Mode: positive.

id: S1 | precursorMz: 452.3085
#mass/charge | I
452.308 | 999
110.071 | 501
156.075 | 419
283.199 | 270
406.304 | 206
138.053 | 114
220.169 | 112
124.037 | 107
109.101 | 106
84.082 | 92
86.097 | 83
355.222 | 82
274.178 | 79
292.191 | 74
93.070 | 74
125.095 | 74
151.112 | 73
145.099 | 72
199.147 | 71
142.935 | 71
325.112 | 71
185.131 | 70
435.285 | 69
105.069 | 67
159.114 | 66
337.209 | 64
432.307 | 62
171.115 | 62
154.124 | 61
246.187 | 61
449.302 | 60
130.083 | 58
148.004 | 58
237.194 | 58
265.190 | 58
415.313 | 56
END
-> Ion formula probably C24H42N3O5+. tR 272 s.
Peaks:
- 452.308: precursor
- 435.285: C24H39N2O5+ (loss of NH3)
- 406.304: C23H40N3O3+ (loss of CH2O2)
- 337.209: C18H29N2O4+ (loss of C6H13NO)
- 292.191: C17H26NO3+ (loss of C7H16N2O2)
- 283.199: C15H27N2O3+ (loss of C9H15NO2)
- 265.190: C15H25N2O2+ (loss of C9H17NO3)
- 246.187: C16H24NO+
- 237.194: C14H25N2O+
- 220.169: C14H22NO+
- 199.147: C15H19+
- 185.131: C14H17+
- 171.115: C13H15+
- 159.114: C7H15N2O2+
- 156.075: C6H10N3O2+
- 154.124: C9H16NO+
- 151.112: C10H15O+
- 145.099: C11H13+
- 138.053: C7H8NO2+
- 125.095: C8H13O+
- 124.037: C6H6NO2+
- 110.071: C5H8N3+
- 109.101: C8H13+
- 105.069: C8H9+
- 93.070: C7H9+
- 86.097: C5H12N+
- 84.082: C5H10N+
Ranked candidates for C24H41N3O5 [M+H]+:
- O=C(O)CCCCCCCCCCCCCCCCC(=O)NC(Cc1cnc[nH]1)C(=O)O (in silico) (0.11)
- other (0.89)

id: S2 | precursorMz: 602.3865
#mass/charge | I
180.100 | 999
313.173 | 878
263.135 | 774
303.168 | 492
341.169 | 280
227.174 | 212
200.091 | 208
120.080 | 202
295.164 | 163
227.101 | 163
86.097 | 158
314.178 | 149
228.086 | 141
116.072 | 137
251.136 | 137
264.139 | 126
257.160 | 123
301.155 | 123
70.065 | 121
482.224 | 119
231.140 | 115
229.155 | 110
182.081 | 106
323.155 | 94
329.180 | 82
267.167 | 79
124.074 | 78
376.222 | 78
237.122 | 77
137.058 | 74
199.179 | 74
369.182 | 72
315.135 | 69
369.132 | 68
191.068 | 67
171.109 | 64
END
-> Likely formula C32H51N5O6 ([M+H]+, ion C32H52N5O6+). Class: Polypeptides. tR 270 s.
Peaks:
- 376.222: C20H30N3O4+
- 369.182: C21H25N2O4+
- 341.169: C16H25N2O6+
- 329.180: C14H25N4O5+
- 313.173: C15H25N2O5+
- 295.164: C15H23N2O4+
- 257.160: C11H21N4O3+
- 237.122: C12H17N2O3+
- 229.155: C11H21N2O3+
- 227.174: C12H23N2O2+
- 227.101: C10H15N2O4+
- 199.179: C11H23N2O+
- 182.081: C9H12NO3+
- 180.100: C10H14NO2+
- 120.080: C8H10N+
- 116.072: C5H10NO2+
- 86.097: C5H12N+
- 70.065: C4H8N+

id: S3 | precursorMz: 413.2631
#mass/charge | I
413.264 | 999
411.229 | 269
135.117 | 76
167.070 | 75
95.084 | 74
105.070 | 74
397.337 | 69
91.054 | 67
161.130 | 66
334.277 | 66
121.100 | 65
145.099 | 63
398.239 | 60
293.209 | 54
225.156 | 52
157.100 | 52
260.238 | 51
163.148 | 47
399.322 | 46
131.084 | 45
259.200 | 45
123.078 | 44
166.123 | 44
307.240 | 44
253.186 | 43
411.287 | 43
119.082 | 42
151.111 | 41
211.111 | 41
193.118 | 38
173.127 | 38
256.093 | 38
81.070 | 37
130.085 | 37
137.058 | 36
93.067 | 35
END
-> Low-mass fragments fit 163.148 C12H19+, 81.070 C6H9+. tR 282 s.

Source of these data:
Organism or sample type: Mus musculus
MS platform: maXis
Preparation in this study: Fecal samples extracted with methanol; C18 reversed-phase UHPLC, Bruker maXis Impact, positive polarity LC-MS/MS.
Material: feces
Method: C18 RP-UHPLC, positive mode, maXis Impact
Extract: methanol
Study: SEED Mouse Fecal
